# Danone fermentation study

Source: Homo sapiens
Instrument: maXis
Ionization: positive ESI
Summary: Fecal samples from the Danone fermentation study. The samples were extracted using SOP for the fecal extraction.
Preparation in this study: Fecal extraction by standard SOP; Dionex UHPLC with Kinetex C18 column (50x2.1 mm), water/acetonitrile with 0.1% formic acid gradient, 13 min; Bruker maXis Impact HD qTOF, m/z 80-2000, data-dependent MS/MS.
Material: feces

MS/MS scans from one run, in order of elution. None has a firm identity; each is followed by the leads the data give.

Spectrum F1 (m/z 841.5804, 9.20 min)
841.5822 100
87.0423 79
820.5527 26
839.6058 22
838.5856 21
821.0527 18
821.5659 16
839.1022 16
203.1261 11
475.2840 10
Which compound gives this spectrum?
Mass differences fit HF to 821.5659. Formula: undetermined. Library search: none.

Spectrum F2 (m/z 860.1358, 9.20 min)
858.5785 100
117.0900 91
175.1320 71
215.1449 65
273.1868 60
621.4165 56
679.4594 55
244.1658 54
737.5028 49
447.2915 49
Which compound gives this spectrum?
Small ions: 117.0900 C6H13O2+. Formula: undetermined. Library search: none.

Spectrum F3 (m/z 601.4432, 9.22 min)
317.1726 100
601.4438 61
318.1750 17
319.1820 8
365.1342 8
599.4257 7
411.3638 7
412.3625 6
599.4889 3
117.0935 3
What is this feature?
Best ion formula, uncertain: C37H61O6+. This scan alone may not settle the call. Estimated probability 0.78.
Peak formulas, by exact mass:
  317.1726 C19H25O4+
  601.4438 C37H61O6+ precursor

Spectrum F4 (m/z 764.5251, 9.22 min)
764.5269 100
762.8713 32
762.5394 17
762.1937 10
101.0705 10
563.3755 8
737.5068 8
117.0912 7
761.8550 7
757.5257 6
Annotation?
Mass differences fit HCN to 737.5068. Small ions: 101.0705 C4H9N2O+. Formula: undetermined. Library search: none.

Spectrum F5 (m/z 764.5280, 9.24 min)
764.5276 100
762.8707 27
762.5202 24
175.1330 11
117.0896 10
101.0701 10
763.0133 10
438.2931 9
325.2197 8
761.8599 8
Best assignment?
Small ions: 101.0701 C4H9N2O+. Formula: undetermined. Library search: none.

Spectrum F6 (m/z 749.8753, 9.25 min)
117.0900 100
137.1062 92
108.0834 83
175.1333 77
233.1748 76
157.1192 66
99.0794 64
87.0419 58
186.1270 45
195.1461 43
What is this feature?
Small ions: 137.1062 C8H13N2+, 117.0900 C6H13O2+. Formula: undetermined. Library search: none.

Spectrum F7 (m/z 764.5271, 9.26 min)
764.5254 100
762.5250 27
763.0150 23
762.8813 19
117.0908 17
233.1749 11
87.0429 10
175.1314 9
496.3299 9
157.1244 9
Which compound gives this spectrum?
Small ions: 117.0908 C6H13O2+, 87.0429 C4H7O2+. Formula: undetermined. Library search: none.

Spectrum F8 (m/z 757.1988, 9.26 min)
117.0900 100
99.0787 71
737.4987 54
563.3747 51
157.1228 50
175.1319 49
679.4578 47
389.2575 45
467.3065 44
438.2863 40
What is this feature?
Small ions: 117.0900 C6H13O2+. Formula: undetermined. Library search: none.

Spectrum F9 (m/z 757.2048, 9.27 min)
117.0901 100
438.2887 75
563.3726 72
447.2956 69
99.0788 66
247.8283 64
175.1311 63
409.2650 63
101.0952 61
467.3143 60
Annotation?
Small ions: 117.0901 C6H13O2+. Formula: undetermined. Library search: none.

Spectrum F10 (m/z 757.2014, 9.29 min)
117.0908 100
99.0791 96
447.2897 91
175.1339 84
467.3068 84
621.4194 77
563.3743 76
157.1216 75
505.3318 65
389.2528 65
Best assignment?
Small ions: 157.1216 C9H17O2+, 117.0908 C6H13O2+. Formula: undetermined. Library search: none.

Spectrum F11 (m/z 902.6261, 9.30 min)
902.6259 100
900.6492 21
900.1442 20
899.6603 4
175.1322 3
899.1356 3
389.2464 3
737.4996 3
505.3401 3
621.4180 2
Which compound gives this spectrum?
Formula: undetermined. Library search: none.

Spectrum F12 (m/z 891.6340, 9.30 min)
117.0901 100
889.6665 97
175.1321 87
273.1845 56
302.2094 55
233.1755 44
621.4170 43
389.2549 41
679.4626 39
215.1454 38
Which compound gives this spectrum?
Small ions: 117.0901 C6H13O2+. Formula: undetermined. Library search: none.

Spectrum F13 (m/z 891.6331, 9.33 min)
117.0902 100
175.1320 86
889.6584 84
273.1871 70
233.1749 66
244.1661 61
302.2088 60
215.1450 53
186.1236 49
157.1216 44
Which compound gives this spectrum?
Small ions: 157.1216 C9H17O2+, 117.0902 C6H13O2+. Formula: undetermined. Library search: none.

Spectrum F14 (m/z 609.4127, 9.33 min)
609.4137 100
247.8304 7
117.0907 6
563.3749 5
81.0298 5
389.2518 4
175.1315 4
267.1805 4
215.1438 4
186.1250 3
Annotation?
Small ions: 117.0907 C6H13O2+. Formula: undetermined. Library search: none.

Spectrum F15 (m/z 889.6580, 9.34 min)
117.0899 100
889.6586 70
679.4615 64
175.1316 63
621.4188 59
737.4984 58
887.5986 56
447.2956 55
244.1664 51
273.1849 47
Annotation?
Small ions: 117.0899 C6H13O2+. Formula: undetermined. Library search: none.
